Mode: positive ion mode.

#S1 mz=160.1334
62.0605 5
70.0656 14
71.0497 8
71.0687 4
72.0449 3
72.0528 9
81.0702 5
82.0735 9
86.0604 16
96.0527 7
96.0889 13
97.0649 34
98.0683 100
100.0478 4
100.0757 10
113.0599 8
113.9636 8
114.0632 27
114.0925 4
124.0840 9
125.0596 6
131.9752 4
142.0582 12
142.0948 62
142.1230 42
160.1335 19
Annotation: Tentative composition C8H18NO2+. Some main peaks are unassigned, so the spectrum may be mixed. Eluted at 32 s.

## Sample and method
Organism or sample type: Homo sapiens
Instrument: Q Exactive
Run details: material: skin swab
Data set: Pharm vs Control Skin study
Keywords: Skin, Metabolomics, Drugs
Repository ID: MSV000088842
